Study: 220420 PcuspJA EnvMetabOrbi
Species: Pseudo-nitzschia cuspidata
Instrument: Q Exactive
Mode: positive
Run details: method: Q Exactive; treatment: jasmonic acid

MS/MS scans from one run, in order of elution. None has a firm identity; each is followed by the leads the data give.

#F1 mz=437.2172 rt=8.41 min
High [above 20% of base peak]	167.1069 [C10H15O2+] / 149.0964 [C10H13O+] / 223.1333 [C13H19O3+] / 191.1069 [C12H15O2+] / 131.0856 / 241.1437 [C13H21O4+] / 163.1120 [C11H15O+] / 145.1014 [C11H13+]
Mid [5-20%]	205.1223 [C13H17O2+] / 165.0549 [C9H9O3+] / 151.0755 [C9H11O2+] / 123.0805 / 121.1014 / 137.0597 [C8H9O2+] / 119.0856 [C9H11+] / 197.0810 [C10H13O4+] / 209.1175 [C12H17O3+] / 135.0807 [C9H11O+] / 107.0855 [C8H11+] / 109.0650 [C7H9O+] / 239.1276 [C13H19O4+] / 93.0700 [C7H9+] / 105.0698 [C8H9+] / 207.1013 [C12H15O3+] / 227.1277 [C12H19O4+] / 121.0650 [C8H9O+] / 91.0544 [C7H7+] / 133.1013 / 165.0911 [C10H13O2+] / 147.0804 [C10H11O+] / 221.1174 [C13H17O3+] / 135.1170 [C10H15+] / 161.0959 [C11H13O+] / 169.0859 [C9H13O3+] / 95.0856 [C7H11+] / 147.1167 [C11H15+]
Result: Best ion formula, uncertain: C23H33O8+.

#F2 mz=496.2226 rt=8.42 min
High [above 20% of base peak]	395.1024 [C15H25O8P2+] / 331.1310 / 451.1649 [C19H33O8P2+ loss of C2H7N] / 377.0917 / 165.0314 [C5H10O4P+]
Mid [5-20%]	175.0158 [C6H8O4P+] / 83.0494 [C5H7O+] / 496.2239 [C21H40NO8P2+ precursor] / 272.2586 [C16H34NO2+] / 275.0685 / 339.0390 [C11H17O8P2+] / 117.0103 / 387.1924 / 433.1523 / 123.0803 / 131.0856 / 254.2478 [C16H32NO+] / 464.1976 [C20H36NO7P2+ loss of CH4O] / 209.1175 [C12H17O3+]
Low [below 5%]	321.0297 / 313.1192 / 149.0965 [C10H13O+] / 147.0206 [C5H8O3P+] / 223.1338 [C13H19O3+] / 191.1070 [C12H15O2+] / 133.1014 / 109.0648 [C7H9O+] / 119.0857 / 107.0855 / 227.0471 / 93.0699 / 231.0785 / 97.0649 / 121.1009 / 145.1009 / 329.1501
Result: Best ion formula, uncertain: C21H40NO8P2+.

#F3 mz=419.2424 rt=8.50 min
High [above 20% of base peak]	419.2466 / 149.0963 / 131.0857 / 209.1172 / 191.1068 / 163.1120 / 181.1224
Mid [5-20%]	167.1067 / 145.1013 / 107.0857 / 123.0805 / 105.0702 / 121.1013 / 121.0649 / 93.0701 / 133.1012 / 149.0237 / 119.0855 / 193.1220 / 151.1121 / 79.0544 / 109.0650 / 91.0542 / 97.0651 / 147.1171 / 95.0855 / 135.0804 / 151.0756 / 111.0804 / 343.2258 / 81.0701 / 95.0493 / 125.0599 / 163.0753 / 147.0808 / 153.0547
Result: Formula candidates: C24H35O6+ (score 0.66, explains 100%). Assuming C24H35O6+: fragment formulas: 209.1172 C12H17O3+, 193.1220 C12H17O2+, 191.1068 C12H15O2+, 181.1224 C11H17O2+, 167.1067 C10H15O2+, 163.1120 C11H15O+, 163.0753 C10H11O2+, 153.0547 C8H9O3+, 151.1121 C10H15O+, 151.0756 C9H11O2+, 149.0963 C10H13O+, 149.0237 C8H5O3+, 147.1171 C11H15+, 147.0808 C10H11O+, 145.1013 C11H13+, 135.0804 C9H11O+, 125.0599 C7H9O2+, 121.0649 C8H9O+, 119.0855 C9H11+, 111.0804 C7H11O+, 109.0650 C7H9O+, 107.0857 C8H11+, 105.0702 C8H9+, 97.0651 C6H9O+, 95.0855 C7H11+, 95.0493 C6H7O+, 93.0701 C7H9+, 91.0542 C7H7+, 81.0701 C6H9+, 79.0544 C6H7+.

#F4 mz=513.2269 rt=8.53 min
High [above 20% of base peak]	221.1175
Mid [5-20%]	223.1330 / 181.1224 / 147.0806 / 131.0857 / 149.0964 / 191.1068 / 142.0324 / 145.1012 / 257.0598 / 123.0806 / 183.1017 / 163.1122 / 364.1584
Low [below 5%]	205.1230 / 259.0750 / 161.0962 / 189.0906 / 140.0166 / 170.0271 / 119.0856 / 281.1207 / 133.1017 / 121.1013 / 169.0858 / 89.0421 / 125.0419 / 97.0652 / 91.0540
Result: Low-mass fragments fit 163.1122 C11H15O+, 149.0964 C10H13O+, 145.1012 C11H13+. Formula candidates: C24H37N2O8S+ (score 0.23, explains 97%).

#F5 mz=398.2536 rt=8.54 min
High [above 20% of base peak]	111.0806 [C7H11O+] / 171.1019 [C9H15O3+] / 93.0700 [C7H9+]
Mid [5-20%]	153.0913 [C9H13O2+] / 123.0806 / 318.3005 / 83.0857 [C6H11+]
Low [below 5%]	91.0544 [C7H7+] / 121.1012 / 95.0857 / 151.1118 / 139.0755 / 119.0856 / 135.0806 / 133.1011 / 109.0649 / 113.0599 / 131.0857 / 109.1012 / 97.0649 / 107.0856 / 79.0546 / 124.0839 / 105.0700 / 111.0446 / 81.0702 / 149.0961 / 147.1171 / 211.1317 / 161.0962 / 191.1068 / 183.1020 / 125.0961 / 95.0493 / 117.0549 / 127.0754
Result: Best ion formula, uncertain: C21H36NO6+.
Candidates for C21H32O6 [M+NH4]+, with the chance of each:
  CC(C)(COC(=O)C1CCC2(C)OC2C1)COC(=O)C1CCC2(C)OC2C1 (0.29)
  CC12CCC(C(=O)OCCCCCOC(=O)C3CCC4(C)OC4C3)CC1O2 (0.03)
  other (0.68)

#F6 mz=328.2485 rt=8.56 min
High [above 20% of base peak]	252.1679 / 265.1802 [C16H25O3+ loss of C2H9NO] / 152.1153 / 151.1120 [C10H15O+] / 251.1645 [C15H23O3+ loss of C3H11NO] / 123.0806 / 283.1908 [C16H27O4+ loss of C2H7N] / 247.1694 [C16H23O2+ loss of C2H11NO2] / 109.1013 [C8H13+] / 261.1495 / 133.1012 / 237.1852 [C15H25O2+ loss of C3H9NO2] / 194.1259 / 137.0962 [C9H13O+] / 121.1016 / 191.1067 / 147.1172 [C11H15+] / 97.0649 [C6H9O+] / 107.0856 [C8H11+] / 101.0597 [C5H9O2+] / 139.0755 [C8H11O2+] / 93.0700 [C7H9+] / 219.1025 / 81.0703 [C6H9+] / 134.1046 / 193.1227 / 219.1746 [C15H23O+] / 113.0597 [C6H9O2+] / 95.0856 [C7H11+] / 233.1545 [C15H21O2+ loss of C3H13NO2] / 293.1748 / 275.1640 / 119.0858 [C9H11+] / 111.0805 [C7H11O+]
Mid [5-20%]	311.1851 / 135.1165 [C10H15+]
Result: Ion C18H34NO4+, likely [M+NH4]+ of C18H30O4; structure open. A better scan would help confirm this.

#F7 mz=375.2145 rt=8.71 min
High [above 20% of base peak]	375.2147 [C20H32NaO5+ precursor]
Mid [5-20%]	107.0858 [C8H11+] / 123.0809 / 121.1016 / 109.0650 [C7H9O+] / 109.1013 [C8H13+] / 137.0963 [C9H13O+] / 113.0595 [C6H9O2+] / 149.0960 [C10H13O+] / 135.0806 [C9H11O+] / 95.0855 [C7H11+] / 93.0699 [C7H9+] / 81.0700 [C6H9+] / 97.0650 [C6H9O+] / 95.0492 [C6H7O+] / 139.0755 [C8H11O2+] / 147.0800 [C10H11O+] / 101.0599 [C5H9O2+] / 357.2076 / 99.0806 [C6H11O+] / 131.0857 / 105.0703 [C8H9+] / 161.0961 [C11H13O+] / 119.0856 [C9H11+] / 121.0651 [C8H9O+] / 177.0916 [C11H13O2+] / 91.0545 [C7H7+] / 107.0493 [C7H7O+] / 111.0804 [C7H11O+] / 151.0759 [C9H11O2+] / 191.1069 [C12H15O2+] / 173.0962 [C12H13O+] / 125.0960 [C8H13O+] / 145.1009 [C11H13+] / 79.0545 [C6H7+] / 357.1699
Result: Best ion formula, uncertain: C20H32NaO5+.

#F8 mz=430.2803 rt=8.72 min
High [above 20% of base peak]	223.1332 [C13H19O3+] / 167.1069 [C10H15O2+] / 149.0965 [C10H13O+] / 123.0806 / 107.0493 [C7H7O+] / 151.0755 [C9H11O2+] / 131.0858 / 93.0701 [C7H9+] / 89.0598 [C4H9O2+] / 121.0649 [C8H9O+] / 241.1439 [C13H21O4+] / 191.1068 [C12H15O2+] / 121.1016 / 97.0649 [C6H9O+] / 107.0856 [C8H11+] / 109.1013 [C8H13+] / 83.0859 [C6H11+] / 111.0805 [C7H11O+] / 147.0807 [C10H11O+] / 145.1014 [C11H13+] / 95.0857 [C7H11+] / 205.1226 [C13H17O2+] / 109.0650 [C7H9O+] / 163.1119 [C11H15O+] / 139.0754 [C8H11O2+] / 91.0543 [C7H7+] / 289.2160 [C19H29O2+] / 79.0546 [C6H7+] / 161.0963 [C11H13O+] / 153.0910 [C9H13O2+] / 133.1013 / 115.0754 [C6H11O2+] / 395.2834 / 119.0859 [C9H11+] / 133.0651 [C9H9O+] / 81.0702 [C6H9+]
Result: Best ion formula, uncertain: C22H40NO7+.
